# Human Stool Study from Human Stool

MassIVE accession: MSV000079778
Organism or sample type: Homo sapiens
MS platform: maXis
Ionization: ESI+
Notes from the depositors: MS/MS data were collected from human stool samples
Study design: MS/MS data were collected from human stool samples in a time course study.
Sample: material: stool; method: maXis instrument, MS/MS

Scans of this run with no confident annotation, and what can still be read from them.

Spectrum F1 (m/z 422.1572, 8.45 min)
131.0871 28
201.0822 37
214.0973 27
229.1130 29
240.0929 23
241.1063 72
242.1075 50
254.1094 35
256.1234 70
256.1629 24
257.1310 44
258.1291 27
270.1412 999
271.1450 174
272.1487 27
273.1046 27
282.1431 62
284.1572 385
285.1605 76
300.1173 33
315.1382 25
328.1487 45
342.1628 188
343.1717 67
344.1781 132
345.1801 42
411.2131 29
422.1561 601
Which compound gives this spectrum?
Tentatively CC(C)c1nc(N(C)S(C)(=O)=O)nc(-c2ccc(F)cc2)c1C=CC1OCCO1 or a related isomer (C20H24FN3O4S, [M+H]+).
Annotated peaks: 242.1075 C14H13FN3+ | 256.1234 C15H15FN3+ | 344.1781 C19H23FN3O2+ | 422.1561 C20H25FN3O4S+ precursor

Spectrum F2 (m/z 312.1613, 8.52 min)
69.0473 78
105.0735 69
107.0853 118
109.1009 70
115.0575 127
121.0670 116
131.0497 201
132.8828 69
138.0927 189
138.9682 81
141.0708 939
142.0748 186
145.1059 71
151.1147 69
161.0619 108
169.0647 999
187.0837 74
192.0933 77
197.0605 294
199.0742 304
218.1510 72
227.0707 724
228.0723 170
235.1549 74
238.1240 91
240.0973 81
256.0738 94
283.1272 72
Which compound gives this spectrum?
[M+H]+ of C19H21NO3; best candidate, uncertain: Piperettine, O=C(C=CC=CC=Cc1ccc2c(c1)OCO2)N1CCCCC1.
Annotated peaks: 107.0853 C8H11+ | 109.1009 C8H13+ | 131.0497 C9H7O+ | 138.0927 C8H12NO+ | 141.0708 C11H9+ | 169.0647 C12H9O+ | 197.0605 C13H9O2+ | 199.0742 C13H11O2+ | 227.0707 C14H11O3+ | 238.1240 C16H16NO+
Ranked candidates for C19H21NO3 [M+H]+: 65% Piperettine, O=C(C=CC=CC=Cc1ccc2c(c1)OCO2)N1CCCCC1 | 35% none of these

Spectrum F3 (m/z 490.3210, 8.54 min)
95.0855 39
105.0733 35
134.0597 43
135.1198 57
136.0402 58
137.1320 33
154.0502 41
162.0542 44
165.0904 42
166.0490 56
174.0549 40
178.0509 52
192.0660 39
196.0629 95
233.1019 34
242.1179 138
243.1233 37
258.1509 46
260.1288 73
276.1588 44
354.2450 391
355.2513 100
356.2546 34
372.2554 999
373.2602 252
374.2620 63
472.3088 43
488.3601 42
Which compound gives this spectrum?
C28H44NO6+; most likely C28H43NO6 as [M+H]+. No structure assigned.
Annotated peaks: 134.0597 C8H8NO+ | 136.0402 C7H6NO2+ | 154.0502 C7H8NO3+ | 162.0542 C9H8NO2+ | 165.0904 C10H13O2+ | 166.0490 C8H8NO3+ | 174.0549 C10H8NO2+ | 178.0509 C9H8NO3+ | 242.1179 C15H16NO2+ | 258.1509 C16H20NO2+ | 260.1288 C15H18NO3+ | 276.1588 C16H22NO3+ | 354.2450 C23H32NO2+ | 372.2554 C23H34NO3+ | 472.3088 C28H42NO5+

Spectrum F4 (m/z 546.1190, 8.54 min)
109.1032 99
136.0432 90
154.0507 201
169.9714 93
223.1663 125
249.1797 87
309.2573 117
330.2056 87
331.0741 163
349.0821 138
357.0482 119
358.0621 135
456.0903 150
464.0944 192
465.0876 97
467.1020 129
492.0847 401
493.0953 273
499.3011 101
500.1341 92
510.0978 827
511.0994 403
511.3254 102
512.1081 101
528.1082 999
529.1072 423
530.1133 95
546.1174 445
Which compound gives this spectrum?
Tentative composition C27H20N3O10+. A better scan would help confirm this.
Annotated peaks: 154.0507 C7H8NO3+ | 464.0944 C24H18NO9+ | 465.0876 C23H17N2O9+ | 492.0847 C27H14N3O7+ | 510.0978 C27H16N3O8+ | 528.1082 C27H18N3O9+ | 546.1174 C27H20N3O10+ precursor
Ranked candidates for C27H19N3O10 [M+H]+: 10% O=C(O)c1cc(N=C2C=C(Nc3ccc(O)c(C(=O)O)c3)C(=Nc3ccc(O)c(C(=O)O)c3)C=C2O)ccc1O | 90% none of these

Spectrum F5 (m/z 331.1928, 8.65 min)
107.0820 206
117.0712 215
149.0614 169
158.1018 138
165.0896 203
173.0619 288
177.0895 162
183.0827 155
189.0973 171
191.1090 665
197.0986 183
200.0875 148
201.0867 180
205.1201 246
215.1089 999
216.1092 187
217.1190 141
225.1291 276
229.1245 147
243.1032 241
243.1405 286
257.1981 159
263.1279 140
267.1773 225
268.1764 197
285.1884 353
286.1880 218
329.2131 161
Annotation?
[M+H]+ of C20H26O4; best candidate, uncertain: Carnosol, CC(C)c1cc2c(c(O)c1O)C13CCCC(C)(C)C1CC2OC3=O. Some main peaks are unassigned, so the spectrum may be mixed.

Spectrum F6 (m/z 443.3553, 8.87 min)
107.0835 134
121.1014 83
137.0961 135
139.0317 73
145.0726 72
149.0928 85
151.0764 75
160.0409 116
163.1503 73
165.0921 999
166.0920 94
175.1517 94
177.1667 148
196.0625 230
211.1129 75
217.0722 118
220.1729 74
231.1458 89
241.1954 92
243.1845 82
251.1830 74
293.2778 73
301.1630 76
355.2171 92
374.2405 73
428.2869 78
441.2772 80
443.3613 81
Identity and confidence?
Tentative composition C29H47O3+. A better scan would help confirm this.
Annotated peaks: 121.1014 C9H13+ | 137.0961 C9H13O+ | 151.0764 C9H11O2+ | 165.0921 C10H13O2+ | 211.1129 C15H15O+ | 241.1954 C18H25+

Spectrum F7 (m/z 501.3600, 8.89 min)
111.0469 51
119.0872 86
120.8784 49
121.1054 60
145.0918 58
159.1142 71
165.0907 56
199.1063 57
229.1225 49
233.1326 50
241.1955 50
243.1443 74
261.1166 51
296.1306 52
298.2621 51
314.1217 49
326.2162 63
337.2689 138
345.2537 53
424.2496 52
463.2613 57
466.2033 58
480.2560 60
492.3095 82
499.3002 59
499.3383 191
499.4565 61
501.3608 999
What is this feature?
Tentative composition C31H49O5+. A better scan would help confirm this.

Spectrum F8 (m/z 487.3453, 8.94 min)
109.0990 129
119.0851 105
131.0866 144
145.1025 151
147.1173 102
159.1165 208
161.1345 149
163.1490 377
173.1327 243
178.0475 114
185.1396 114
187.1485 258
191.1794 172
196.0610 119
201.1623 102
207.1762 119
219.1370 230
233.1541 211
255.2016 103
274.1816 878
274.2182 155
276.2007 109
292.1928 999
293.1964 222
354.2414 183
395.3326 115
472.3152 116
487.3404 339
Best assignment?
Tentative composition C30H47O5+. A better scan would help confirm this. Some main peaks are unassigned, so the spectrum may be mixed.

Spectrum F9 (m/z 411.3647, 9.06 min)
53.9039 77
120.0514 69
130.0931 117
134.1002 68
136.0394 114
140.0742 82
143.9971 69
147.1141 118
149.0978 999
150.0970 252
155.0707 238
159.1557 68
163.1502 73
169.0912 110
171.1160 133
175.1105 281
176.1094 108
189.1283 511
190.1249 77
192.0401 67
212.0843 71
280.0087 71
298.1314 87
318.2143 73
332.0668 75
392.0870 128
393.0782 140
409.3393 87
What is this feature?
Tentative composition C29H47O+. A better scan would help confirm this.
Annotated peaks: 149.0978 C10H13O+ | 171.1160 C13H15+ | 175.1105 C12H15O+ | 189.1283 C13H17O+

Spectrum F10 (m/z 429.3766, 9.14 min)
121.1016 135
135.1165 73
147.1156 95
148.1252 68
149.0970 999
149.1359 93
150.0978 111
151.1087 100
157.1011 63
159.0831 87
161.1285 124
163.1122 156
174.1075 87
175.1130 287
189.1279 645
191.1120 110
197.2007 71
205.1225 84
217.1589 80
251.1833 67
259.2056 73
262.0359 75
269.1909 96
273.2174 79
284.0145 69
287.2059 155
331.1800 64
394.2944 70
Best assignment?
Tentative composition C29H49O2+. A better scan would help confirm this.
Annotated peaks: 121.1016 C9H13+ | 135.1165 C10H15+ | 147.1156 C11H15+ | 149.0970 C10H13O+ | 157.1011 C12H13+ | 163.1122 C11H15O+ | 175.1130 C12H15O+ | 189.1279 C13H17O+ | 205.1225 C13H17O2+ | 217.1589 C15H21O+ | 259.2056 C18H27O+

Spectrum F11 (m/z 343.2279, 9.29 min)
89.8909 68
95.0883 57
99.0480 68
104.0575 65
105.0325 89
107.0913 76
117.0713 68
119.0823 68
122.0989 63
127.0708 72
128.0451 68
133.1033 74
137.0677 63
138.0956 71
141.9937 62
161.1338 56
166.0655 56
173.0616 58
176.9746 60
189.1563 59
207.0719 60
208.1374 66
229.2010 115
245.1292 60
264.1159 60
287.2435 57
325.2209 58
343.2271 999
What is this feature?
Tentative composition C22H31O3+. A better scan would help confirm this.

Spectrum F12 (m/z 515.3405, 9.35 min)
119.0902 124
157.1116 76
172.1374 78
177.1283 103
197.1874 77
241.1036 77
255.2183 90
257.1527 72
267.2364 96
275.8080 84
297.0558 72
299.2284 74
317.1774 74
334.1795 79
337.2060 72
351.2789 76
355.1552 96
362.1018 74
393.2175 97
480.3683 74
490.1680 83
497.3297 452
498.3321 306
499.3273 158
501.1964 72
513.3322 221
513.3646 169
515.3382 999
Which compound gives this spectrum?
Tentative composition C29H48NaO6+. A better scan would help confirm this.

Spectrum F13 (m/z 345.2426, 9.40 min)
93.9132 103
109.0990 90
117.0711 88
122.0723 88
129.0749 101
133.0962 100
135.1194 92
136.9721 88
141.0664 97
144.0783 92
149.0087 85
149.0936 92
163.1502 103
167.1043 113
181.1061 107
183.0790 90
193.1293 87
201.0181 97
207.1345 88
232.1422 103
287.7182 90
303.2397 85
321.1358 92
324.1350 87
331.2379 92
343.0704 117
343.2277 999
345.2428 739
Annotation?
Composition C20H34NaO3+; not identified further. Another ion of the same compound would help confirm this.

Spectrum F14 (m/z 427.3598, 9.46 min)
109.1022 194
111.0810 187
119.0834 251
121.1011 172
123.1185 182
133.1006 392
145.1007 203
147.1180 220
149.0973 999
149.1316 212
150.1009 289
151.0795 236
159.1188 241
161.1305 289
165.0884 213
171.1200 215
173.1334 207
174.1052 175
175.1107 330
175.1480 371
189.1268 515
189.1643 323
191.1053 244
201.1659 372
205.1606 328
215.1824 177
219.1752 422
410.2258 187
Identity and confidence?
Tentative composition C29H47O2+. A better scan would help confirm this.
Annotated peaks: 109.1022 C8H13+ | 111.0810 C7H11O+ | 121.1011 C9H13+ | 123.1185 C9H15+ | 133.1006 C10H13+ | 145.1007 C11H13+ | 147.1180 C11H15+ | 149.0973 C10H13O+ | 149.1316 C11H17+ | 161.1305 C12H17+ | 173.1334 C13H17+ | 175.1107 C12H15O+ | 175.1480 C13H19+ | 189.1268 C13H17O+ | 189.1643 C14H21+ | 191.1053 C12H15O2+ | 201.1659 C15H21+ | 205.1606 C14H21O+ | 219.1752 C15H23O+
Ranked candidates for C29H46O2 [M+H]+: 13% Cholesta-3,5-dien-3-ol acetate, CC(=O)OC1=CC2=CCC3C(CCC4(C)C(C(C)CCCC(C)C)CCC34)C2(C)CC1 | 87% none of these

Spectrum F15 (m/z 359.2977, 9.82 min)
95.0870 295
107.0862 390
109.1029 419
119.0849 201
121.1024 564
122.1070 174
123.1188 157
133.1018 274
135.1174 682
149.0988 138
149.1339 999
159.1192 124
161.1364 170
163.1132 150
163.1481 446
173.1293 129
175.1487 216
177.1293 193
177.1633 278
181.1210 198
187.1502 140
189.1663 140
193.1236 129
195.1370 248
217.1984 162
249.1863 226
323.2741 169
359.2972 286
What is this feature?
[M+H-H2O]+ of C24H40O3; best candidate, uncertain: Lithocholic acid, CC(CCC(=O)O)C1CCC2C3CCC4CC(O)CCC4(C)C3CCC12C. Likely class: Steroids and steroid derivatives.
Annotated peaks: 95.0870 C7H11+ | 107.0862 C8H11+ | 109.1029 C8H13+ | 119.0849 C9H11+ | 121.1024 C9H13+ | 133.1018 C10H13+ | 135.1174 C10H15+ | 149.1339 C11H17+ | 163.1132 C11H15O+ | 163.1481 C12H19+ | 175.1487 C13H19+ | 177.1293 C12H17O+ | 177.1633 C13H21+ | 181.1210 C11H17O2+ | 187.1502 C14H19+ | 193.1236 C12H17O2+ | 195.1370 C12H19O2+ | 249.1863 C16H25O2+ | 323.2741 C24H35+ | 359.2972 C24H39O2+ precursor
Ranked candidates for C24H40O3 [M+H-H2O]+: 57% Lithocholic acid, CC(CCC(=O)O)C1CCC2C3CCC4CC(O)CCC4(C)C3CCC12C | 4% CC(CCC(=O)O)C1CCC2C3CCC4CCCC(O)C4(C)C3CCC12C | 3% 7alpha-Hydroxy-5beta-cholan-24-oic Acid, CC(CCC(=O)O)C1CCC2C3C(O)CC4CCCCC4(C)C3CCC12C | 36% none of these

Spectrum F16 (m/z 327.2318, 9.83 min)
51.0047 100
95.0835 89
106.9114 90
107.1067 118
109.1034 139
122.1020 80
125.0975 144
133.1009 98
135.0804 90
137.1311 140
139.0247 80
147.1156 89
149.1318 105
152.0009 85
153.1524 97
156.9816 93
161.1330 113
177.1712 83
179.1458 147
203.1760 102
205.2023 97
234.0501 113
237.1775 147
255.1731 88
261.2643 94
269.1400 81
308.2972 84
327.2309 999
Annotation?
Tentative composition C20H32NaO2+. A better scan would help confirm this.

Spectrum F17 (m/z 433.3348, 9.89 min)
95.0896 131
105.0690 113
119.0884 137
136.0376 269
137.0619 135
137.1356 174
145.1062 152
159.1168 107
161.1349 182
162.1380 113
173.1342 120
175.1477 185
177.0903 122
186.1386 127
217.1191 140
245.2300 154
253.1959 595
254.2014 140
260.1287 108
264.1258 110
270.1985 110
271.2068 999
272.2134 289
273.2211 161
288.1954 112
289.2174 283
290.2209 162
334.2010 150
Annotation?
Tentative composition C27H45O4+.

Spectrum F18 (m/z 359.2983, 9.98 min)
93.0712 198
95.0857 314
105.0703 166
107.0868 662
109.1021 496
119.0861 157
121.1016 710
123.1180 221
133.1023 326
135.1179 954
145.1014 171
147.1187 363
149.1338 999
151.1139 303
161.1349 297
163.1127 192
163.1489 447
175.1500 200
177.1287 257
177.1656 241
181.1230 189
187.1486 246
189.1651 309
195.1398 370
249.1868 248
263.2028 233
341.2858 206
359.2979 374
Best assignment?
[M+H-H2O]+ of C24H40O3; best candidate, uncertain: Lithocholic acid, CC(CCC(=O)O)C1CCC2C3CCC4CC(O)CCC4(C)C3CCC12C. Likely class: Steroids and steroid derivatives.
Annotated peaks: 93.0712 C7H9+ | 95.0857 C7H11+ | 105.0703 C8H9+ | 107.0868 C8H11+ | 109.1021 C8H13+ | 119.0861 C9H11+ | 121.1016 C9H13+ | 123.1180 C9H15+ | 133.1023 C10H13+ | 135.1179 C10H15+ | 145.1014 C11H13+ | 149.1338 C11H17+ | 163.1127 C11H15O+ | 163.1489 C12H19+ | 175.1500 C13H19+ | 177.1287 C12H17O+ | 177.1656 C13H21+ | 181.1230 C11H17O2+ | 187.1486 C14H19+ | 189.1651 C14H21+ | 195.1398 C12H19O2+ | 249.1868 C16H25O2+ | 263.2028 C17H27O2+ | 341.2858 C24H37O+ | 359.2979 C24H39O2+ precursor
Ranked candidates for C24H40O3 [M+H-H2O]+: 59% Lithocholic acid, CC(CCC(=O)O)C1CCC2C3CCC4CC(O)CCC4(C)C3CCC12C | 4% CC(CCC(=O)O)C1CCC2C3CCC4CCCC(O)C4(C)C3CCC12C | 3% 7alpha-Hydroxy-5beta-cholan-24-oic Acid, CC(CCC(=O)O)C1CCC2C3C(O)CC4CCCCC4(C)C3CCC12C | 34% none of these

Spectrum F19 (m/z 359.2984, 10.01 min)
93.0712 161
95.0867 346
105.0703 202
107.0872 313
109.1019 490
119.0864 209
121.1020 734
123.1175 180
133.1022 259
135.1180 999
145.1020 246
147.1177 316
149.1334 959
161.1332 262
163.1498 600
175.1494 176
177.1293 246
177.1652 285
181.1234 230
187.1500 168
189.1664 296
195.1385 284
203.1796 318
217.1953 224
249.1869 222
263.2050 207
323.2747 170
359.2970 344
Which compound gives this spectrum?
[M+H-H2O]+ of C24H40O3; best candidate, uncertain: Lithocholic acid, CC(CCC(=O)O)C1CCC2C3CCC4CC(O)CCC4(C)C3CCC12C.
Annotated peaks: 93.0712 C7H9+ | 95.0867 C7H11+ | 105.0703 C8H9+ | 107.0872 C8H11+ | 109.1019 C8H13+ | 119.0864 C9H11+ | 121.1020 C9H13+ | 123.1175 C9H15+ | 133.1022 C10H13+ | 135.1180 C10H15+ | 145.1020 C11H13+ | 147.1177 C11H15+ | 149.1334 C11H17+ | 161.1332 C12H17+ | 163.1498 C12H19+ | 175.1494 C13H19+ | 177.1293 C12H17O+ | 177.1652 C13H21+ | 181.1234 C11H17O2+ | 187.1500 C14H19+ | 195.1385 C12H19O2+ | 203.1796 C15H23+ | 217.1953 C16H25+ | 249.1869 C16H25O2+ | 323.2747 C24H35+ | 359.2970 C24H39O2+ precursor
Ranked candidates for C24H40O3 [M+H-H2O]+: 59% Lithocholic acid, CC(CCC(=O)O)C1CCC2C3CCC4CC(O)CCC4(C)C3CCC12C | 4% CC(CCC(=O)O)C1CCC2C3CCC4CCCC(O)C4(C)C3CCC12C | 3% 7alpha-Hydroxy-5beta-cholan-24-oic Acid, CC(CCC(=O)O)C1CCC2C3C(O)CC4CCCCC4(C)C3CCC12C | 34% none of these
